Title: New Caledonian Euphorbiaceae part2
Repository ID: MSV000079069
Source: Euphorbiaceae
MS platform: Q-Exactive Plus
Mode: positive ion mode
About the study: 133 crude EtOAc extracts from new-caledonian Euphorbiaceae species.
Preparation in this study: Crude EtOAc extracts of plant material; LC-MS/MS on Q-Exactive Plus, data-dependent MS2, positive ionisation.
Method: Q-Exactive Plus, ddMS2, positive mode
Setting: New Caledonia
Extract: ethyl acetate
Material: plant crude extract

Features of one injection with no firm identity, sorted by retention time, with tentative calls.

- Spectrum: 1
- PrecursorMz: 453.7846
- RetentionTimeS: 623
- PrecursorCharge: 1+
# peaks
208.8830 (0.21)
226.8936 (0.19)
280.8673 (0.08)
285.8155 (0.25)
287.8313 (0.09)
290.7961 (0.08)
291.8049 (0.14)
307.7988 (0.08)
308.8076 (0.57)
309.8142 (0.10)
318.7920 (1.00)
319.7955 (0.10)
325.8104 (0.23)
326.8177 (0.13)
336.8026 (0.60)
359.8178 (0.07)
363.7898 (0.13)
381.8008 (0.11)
Reads as inorganic or metal-containing ion.

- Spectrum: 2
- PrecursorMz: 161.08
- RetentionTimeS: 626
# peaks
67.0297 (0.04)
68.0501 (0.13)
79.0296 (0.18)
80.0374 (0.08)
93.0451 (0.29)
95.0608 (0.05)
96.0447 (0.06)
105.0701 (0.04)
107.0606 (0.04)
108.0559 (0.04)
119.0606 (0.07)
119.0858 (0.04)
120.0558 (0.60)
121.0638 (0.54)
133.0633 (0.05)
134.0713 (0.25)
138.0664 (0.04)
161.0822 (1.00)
Small ions: 108.0559 C5H6N3+, 107.0606 C6H7N2+, 96.0447 C5H6NO+, 95.0608 C5H7N2+, 93.0451 C5H5N2+, 79.0296 C4H3N2+, 68.0501 C4H6N+, 67.0297 C3H3N2+.

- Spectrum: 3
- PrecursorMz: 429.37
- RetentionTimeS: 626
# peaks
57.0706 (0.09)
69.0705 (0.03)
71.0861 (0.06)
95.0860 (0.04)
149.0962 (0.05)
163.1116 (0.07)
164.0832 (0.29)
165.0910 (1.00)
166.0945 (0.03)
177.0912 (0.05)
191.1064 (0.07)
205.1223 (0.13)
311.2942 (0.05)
Small ions: 71.0861 C5H11+, 57.0706 C4H9+.

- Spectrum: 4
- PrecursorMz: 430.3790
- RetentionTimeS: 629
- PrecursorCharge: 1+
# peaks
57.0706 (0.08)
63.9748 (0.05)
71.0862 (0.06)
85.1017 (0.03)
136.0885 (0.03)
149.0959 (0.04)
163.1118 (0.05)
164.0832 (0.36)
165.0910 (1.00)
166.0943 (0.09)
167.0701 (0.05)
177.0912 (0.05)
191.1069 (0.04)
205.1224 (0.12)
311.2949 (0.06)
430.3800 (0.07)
Small ions: 71.0862 C5H11+, 57.0706 C4H9+. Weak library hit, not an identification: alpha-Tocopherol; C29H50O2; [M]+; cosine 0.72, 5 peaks.

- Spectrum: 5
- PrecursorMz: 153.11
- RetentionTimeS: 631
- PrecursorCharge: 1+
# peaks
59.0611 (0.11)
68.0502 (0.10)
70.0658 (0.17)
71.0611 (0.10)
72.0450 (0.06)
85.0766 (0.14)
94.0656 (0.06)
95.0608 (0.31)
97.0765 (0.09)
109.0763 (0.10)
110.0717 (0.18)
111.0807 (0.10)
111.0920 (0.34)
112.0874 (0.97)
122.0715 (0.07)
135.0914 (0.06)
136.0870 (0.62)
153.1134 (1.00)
Small ions: 85.0766 C4H9N2+, 71.0611 C3H7N2+, 70.0658 C4H8N+, 59.0611 C2H7N2+.

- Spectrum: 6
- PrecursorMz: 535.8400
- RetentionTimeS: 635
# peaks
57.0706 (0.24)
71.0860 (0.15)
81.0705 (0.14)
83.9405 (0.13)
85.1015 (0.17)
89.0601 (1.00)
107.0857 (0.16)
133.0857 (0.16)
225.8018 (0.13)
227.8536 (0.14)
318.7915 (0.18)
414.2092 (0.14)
Reads as inorganic or metal-containing ion. A better scan would help confirm this.

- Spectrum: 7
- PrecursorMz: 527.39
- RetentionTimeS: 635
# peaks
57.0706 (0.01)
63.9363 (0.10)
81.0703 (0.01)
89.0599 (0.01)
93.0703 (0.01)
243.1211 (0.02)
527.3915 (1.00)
Small ions: 93.0703 C7H9+, 89.0599 C4H9O2+, 81.0703 C6H9+.

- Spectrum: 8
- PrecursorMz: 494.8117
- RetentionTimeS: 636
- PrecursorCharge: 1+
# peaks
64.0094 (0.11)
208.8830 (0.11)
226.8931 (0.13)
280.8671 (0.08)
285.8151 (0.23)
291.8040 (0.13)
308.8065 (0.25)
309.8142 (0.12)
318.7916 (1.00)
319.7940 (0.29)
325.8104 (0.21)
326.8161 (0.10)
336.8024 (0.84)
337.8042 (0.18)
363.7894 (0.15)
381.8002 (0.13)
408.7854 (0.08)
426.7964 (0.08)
Reads as inorganic or metal-containing ion.

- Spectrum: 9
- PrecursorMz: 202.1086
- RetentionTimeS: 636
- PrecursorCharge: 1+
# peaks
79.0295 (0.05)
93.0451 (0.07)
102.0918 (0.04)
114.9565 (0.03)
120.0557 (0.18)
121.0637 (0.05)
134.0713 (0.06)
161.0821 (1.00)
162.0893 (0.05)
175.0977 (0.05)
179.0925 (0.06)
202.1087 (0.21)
Small ions: 134.0713 C7H8N3+, 120.0557 C6H6N3+, 93.0451 C5H5N2+, 79.0295 C4H3N2+.

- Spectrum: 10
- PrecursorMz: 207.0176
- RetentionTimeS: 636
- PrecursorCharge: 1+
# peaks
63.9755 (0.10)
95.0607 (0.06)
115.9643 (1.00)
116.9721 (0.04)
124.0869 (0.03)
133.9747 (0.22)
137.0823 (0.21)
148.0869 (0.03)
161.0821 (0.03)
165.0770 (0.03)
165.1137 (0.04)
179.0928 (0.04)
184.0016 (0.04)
Small ions: 95.0607 C5H7N2+.

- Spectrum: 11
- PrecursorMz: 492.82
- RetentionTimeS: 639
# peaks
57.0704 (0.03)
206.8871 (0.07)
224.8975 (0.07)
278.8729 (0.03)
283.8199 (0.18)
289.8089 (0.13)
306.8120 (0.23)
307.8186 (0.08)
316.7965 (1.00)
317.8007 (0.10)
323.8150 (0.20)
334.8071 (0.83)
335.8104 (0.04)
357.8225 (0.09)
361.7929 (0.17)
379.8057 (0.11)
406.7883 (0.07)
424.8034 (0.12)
Reads as inorganic or metal-containing ion.

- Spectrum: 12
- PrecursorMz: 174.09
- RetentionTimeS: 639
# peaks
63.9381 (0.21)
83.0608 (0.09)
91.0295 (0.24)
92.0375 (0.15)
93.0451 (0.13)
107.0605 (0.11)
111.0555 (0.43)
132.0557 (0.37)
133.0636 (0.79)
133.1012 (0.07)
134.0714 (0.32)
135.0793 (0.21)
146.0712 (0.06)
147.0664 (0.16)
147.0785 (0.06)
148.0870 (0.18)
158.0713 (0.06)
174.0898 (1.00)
Small ions: 158.0713 C9H8N3+, 147.0664 C7H7N4+, 146.0712 C8H8N3+, 134.0714 C7H8N3+, 132.0557 C7H6N3+, 107.0605 C6H7N2+.

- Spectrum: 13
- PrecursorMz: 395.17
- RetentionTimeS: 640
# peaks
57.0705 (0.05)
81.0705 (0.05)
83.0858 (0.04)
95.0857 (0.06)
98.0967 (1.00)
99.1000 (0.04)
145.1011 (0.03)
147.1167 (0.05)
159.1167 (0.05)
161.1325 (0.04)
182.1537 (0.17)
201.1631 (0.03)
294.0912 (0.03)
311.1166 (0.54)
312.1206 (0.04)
Small ions: 98.0967 C6H12N+, 95.0857 C7H11+, 81.0705 C6H9+.

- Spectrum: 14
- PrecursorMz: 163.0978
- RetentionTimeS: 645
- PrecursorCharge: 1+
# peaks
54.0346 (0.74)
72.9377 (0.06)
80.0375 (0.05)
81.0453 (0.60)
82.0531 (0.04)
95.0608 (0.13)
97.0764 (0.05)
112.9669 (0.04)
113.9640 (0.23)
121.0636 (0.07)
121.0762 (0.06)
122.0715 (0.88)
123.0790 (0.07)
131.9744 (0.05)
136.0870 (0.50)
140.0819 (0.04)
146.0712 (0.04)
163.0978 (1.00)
Small ions: 136.0870 C7H10N3+, 122.0715 C6H8N3+, 121.0762 C7H9N2+, 97.0764 C5H9N2+, 95.0608 C5H7N2+, 81.0453 C4H5N2+.

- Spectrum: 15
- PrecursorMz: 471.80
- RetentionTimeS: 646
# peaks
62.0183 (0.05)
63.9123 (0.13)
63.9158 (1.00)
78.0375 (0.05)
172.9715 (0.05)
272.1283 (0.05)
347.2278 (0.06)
Reads as inorganic or metal-containing ion.

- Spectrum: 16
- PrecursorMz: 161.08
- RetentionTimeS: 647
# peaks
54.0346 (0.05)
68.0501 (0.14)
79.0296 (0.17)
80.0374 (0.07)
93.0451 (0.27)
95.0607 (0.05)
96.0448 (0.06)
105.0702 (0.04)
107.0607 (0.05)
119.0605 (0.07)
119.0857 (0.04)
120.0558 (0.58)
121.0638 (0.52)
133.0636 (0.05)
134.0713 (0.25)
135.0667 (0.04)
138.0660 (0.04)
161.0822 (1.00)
Small ions: 107.0607 C6H7N2+, 96.0448 C5H6NO+, 95.0607 C5H7N2+, 93.0451 C5H5N2+, 79.0296 C4H3N2+, 68.0501 C4H6N+.

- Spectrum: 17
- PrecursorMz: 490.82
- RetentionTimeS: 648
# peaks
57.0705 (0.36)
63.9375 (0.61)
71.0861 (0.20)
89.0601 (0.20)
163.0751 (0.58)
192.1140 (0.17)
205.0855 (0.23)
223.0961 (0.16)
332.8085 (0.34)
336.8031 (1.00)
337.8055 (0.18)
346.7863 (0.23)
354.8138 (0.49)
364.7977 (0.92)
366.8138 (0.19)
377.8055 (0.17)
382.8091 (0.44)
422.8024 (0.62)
Reads as inorganic or metal-containing ion.

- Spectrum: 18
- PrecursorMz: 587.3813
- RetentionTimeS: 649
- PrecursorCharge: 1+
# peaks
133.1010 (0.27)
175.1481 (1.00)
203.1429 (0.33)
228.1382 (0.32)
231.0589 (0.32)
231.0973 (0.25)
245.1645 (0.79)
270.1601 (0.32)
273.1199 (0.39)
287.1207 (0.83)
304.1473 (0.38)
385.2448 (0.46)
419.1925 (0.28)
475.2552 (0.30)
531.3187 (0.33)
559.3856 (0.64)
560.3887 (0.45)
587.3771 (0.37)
No confident match or formula.

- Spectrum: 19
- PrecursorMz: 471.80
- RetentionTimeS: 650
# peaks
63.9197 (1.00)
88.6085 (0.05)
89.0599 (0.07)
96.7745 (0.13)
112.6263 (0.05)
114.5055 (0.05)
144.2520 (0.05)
Reads as inorganic or metal-containing ion. A better scan would help confirm this.

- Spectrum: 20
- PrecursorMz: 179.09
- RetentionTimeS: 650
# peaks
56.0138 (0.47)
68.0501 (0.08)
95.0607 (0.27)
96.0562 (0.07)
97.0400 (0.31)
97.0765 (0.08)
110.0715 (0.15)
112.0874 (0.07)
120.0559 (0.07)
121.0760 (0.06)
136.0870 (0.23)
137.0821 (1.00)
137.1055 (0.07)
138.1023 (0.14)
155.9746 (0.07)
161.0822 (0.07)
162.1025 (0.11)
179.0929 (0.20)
Small ions: 137.0821 C6H9N4+, 112.0874 C5H10N3+, 110.0715 C5H8N3+, 97.0765 C5H9N2+, 97.0400 C4H5N2O+, 96.0562 C4H6N3+, 95.0607 C5H7N2+, 68.0501 C4H6N+, 56.0138 C2H2NO+.

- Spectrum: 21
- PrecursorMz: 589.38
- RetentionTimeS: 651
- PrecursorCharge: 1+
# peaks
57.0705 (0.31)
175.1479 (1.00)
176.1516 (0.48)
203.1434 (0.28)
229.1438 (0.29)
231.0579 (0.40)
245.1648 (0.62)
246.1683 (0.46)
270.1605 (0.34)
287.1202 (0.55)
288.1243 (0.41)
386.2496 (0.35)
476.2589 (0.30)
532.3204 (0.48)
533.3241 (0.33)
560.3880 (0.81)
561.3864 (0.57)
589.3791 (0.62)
Small ions: 57.0705 C4H9+.

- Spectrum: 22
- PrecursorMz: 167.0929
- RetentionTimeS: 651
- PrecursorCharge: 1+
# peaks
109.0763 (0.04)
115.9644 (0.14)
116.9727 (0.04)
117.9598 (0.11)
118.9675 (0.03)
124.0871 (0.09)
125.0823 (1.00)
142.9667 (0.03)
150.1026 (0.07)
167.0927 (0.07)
Small ions: 125.0823 C5H9N4+, 124.0871 C6H10N3+.

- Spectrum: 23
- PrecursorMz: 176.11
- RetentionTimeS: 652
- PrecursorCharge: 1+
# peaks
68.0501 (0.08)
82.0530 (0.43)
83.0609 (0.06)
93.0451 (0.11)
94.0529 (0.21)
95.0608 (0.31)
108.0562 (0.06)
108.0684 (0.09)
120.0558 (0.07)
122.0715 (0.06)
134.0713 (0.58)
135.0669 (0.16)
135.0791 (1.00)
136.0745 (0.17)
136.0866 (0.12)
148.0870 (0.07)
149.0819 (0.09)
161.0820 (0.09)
Unknown.

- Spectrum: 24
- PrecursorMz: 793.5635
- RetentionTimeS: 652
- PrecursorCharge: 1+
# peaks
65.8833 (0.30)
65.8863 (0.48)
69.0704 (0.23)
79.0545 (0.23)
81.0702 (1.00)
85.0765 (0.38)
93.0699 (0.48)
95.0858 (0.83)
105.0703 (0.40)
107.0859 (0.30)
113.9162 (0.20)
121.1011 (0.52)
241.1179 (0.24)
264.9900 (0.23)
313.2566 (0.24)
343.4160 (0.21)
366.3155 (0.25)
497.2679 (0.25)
Small ions: 107.0859 C8H11+, 105.0703 C8H9+, 95.0858 C7H11+, 93.0699 C7H9+, 85.0765 C4H9N2+, 81.0702 C6H9+, 79.0545 C6H7+, 69.0704 C5H9+.

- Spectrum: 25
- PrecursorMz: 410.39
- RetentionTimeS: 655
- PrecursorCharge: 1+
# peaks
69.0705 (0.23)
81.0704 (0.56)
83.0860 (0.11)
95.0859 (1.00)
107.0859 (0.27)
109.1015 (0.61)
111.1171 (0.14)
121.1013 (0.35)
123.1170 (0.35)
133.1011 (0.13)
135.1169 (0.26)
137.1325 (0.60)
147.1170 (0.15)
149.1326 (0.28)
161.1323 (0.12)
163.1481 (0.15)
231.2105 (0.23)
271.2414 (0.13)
Small ions: 163.1481 C12H19+, 137.1325 C10H17+, 111.1171 C8H15+, 109.1015 C8H13+, 107.0859 C8H11+, 95.0859 C7H11+, 83.0860 C6H11+, 81.0704 C6H9+, 69.0705 C5H9+.
